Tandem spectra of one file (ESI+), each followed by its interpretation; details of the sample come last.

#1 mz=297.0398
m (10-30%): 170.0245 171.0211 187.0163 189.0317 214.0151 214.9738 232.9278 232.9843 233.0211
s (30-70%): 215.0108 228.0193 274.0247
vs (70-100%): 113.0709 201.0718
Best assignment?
Low-mass fragments fit 113.0709 C5H9N2O+. Observed at 12.2 min.

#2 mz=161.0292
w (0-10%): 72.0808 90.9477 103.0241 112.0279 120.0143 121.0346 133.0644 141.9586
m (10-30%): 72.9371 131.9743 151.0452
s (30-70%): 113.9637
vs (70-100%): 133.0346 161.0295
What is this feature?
Mass differences fit CO to 133.0346. Observed at 14.1 min.

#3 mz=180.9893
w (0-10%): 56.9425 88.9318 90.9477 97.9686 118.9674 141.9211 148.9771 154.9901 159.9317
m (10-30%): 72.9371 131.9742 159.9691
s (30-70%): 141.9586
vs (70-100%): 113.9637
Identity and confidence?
Reads as inorganic or metal-containing ion. Confidence 0.80. Observed at 13.8 min.

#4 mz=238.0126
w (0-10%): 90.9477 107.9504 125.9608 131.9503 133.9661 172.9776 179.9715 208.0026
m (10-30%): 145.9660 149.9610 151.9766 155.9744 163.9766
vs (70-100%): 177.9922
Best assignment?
Reads as inorganic or metal-containing ion. Confidence 0.80. Observed at 12.7 min.

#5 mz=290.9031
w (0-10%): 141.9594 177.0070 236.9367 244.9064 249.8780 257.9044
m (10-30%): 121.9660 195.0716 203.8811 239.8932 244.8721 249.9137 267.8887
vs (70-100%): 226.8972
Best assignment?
Reads as inorganic or metal-containing ion. Confidence 0.80. Observed at 12.3 min.

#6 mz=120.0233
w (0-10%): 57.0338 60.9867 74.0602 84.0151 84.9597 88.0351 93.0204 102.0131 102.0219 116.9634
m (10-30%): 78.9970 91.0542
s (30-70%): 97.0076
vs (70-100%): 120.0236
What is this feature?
Mass differences fit H2O to 102.0131. Low-mass fragments fit 57.0338 C3H5O+. Observed at 15.0 min.

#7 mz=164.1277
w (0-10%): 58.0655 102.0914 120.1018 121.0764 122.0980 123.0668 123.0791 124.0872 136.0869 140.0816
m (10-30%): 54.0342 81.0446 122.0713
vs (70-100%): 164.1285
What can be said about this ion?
Tentative composition C7H18NO3+. The call may need more than this one scan. Observed at 11.9 min.

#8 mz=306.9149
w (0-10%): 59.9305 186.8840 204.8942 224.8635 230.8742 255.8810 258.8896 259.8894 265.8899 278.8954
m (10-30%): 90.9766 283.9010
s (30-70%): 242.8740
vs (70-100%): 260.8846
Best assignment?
Reads as inorganic or metal-containing ion. Confidence 0.80. Observed at 12.0 min.

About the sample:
Source: Pan troglodytes
Acquired on: Q Exactive
Study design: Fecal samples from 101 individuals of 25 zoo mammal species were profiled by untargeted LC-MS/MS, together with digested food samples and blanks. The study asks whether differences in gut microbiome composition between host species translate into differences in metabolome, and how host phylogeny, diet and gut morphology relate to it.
Material: feces
Method: LC-MS/MS, Q Exactive, DDA
Extract: 50% methanol
Dataset: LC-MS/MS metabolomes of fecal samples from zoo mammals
